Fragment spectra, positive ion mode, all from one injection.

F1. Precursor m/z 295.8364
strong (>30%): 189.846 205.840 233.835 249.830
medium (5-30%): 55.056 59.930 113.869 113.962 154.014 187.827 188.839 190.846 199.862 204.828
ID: Neutral losses: CH2O2 to 249.830. Formula: undetermined. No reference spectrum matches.

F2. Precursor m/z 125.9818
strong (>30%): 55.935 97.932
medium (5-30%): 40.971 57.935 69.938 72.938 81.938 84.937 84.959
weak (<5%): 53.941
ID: Likely inorganic or metal-containing ion.

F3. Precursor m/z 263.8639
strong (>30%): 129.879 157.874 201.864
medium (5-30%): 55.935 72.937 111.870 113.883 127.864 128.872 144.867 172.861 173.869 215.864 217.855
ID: Likely inorganic or metal-containing ion.

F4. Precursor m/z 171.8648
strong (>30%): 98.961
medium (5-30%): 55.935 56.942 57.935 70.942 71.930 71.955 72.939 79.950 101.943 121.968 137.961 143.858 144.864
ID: Formula: undetermined. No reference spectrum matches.

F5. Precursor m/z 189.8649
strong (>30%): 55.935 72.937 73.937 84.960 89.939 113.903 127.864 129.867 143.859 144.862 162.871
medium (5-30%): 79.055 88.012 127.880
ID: Neutral losses: CH2O2 to 143.859. Formula: undetermined. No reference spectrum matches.

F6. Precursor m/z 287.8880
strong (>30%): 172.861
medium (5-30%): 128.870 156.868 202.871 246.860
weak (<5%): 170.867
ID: Likely inorganic or metal-containing ion.

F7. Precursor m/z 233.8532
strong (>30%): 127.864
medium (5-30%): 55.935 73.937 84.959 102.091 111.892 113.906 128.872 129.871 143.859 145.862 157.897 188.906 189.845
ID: Likely inorganic or metal-containing ion.

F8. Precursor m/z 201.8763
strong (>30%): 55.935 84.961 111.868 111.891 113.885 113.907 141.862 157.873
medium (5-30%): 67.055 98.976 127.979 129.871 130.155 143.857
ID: Likely inorganic or metal-containing ion.

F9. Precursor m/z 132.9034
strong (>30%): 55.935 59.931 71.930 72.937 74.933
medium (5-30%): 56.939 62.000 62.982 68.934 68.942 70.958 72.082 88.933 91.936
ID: Likely inorganic or metal-containing ion.

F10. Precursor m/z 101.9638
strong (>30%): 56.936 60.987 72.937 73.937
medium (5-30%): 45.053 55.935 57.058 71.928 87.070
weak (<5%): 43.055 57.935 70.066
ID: Likely inorganic or metal-containing ion.

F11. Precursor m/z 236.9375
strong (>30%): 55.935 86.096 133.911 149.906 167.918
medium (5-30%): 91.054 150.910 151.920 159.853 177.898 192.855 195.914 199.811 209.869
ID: Likely inorganic or metal-containing ion. A better scan would help confirm this.

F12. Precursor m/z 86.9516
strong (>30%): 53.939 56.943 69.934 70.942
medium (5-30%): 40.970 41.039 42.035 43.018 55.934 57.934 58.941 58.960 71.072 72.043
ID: Formula: undetermined. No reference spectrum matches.

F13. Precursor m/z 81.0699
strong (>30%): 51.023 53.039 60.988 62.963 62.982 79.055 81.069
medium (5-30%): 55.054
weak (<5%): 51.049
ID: Neutral losses: C2H4 to 53.039. By mass alone: 79.055 C6H7+, 55.054 C4H7+, 53.039 C4H5+, 51.023 C4H3+. Formula: undetermined. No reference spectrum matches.

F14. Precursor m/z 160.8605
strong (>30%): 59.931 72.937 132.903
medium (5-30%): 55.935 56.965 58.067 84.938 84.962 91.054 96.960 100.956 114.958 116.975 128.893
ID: Likely inorganic or metal-containing ion.

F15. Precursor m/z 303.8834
strong (>30%): 172.861 [Cl2KO2S+]
medium (5-30%): 96.959 105.070 128.871 145.868 173.857 174.876 214.793 217.858 229.868
weak (<5%): 285.261
ID: Ion formula probably C4H5Cl2KNO6S+.

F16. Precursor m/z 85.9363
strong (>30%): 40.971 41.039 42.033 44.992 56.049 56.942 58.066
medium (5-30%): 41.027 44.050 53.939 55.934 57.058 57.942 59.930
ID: Formula: undetermined. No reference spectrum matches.

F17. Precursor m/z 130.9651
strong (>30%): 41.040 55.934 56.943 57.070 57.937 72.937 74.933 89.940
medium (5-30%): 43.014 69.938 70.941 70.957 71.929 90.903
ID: Formula: undetermined. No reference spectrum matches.

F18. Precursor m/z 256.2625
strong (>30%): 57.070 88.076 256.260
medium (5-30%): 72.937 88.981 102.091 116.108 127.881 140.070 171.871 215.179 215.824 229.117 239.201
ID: By mass alone: 116.108 C6H14NO+, 88.076 C4H10NO+, 57.070 C4H9+. Formula: undetermined. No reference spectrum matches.

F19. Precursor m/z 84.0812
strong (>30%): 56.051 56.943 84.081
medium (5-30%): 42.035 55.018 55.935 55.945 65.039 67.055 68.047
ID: Likely formula C5H9N ([M+H]+, ion C5H10N+).

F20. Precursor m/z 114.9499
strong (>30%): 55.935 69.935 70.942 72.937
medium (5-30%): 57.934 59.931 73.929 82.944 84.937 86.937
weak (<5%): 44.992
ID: Likely inorganic or metal-containing ion.

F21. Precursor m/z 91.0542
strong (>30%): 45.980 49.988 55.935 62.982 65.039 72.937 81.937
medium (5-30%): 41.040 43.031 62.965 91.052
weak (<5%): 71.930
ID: Ion formula probably C7H7+. The call may need more than this one scan. Much of the strong signal is not assigned to this ion.

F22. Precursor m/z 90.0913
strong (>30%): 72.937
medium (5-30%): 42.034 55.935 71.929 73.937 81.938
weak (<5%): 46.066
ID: Ion formula C4H12NO+; adduct and structure open. Much of the strong signal is not assigned to this ion.

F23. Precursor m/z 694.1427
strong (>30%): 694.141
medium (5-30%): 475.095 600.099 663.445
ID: Ion formula probably C36H31N3O6P3+.

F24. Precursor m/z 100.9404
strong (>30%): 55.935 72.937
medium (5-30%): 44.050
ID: Likely inorganic or metal-containing ion.

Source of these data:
Sample origin: Homo sapiens
Mass spectrometer: 6545 Q-TOF LC/MS
Data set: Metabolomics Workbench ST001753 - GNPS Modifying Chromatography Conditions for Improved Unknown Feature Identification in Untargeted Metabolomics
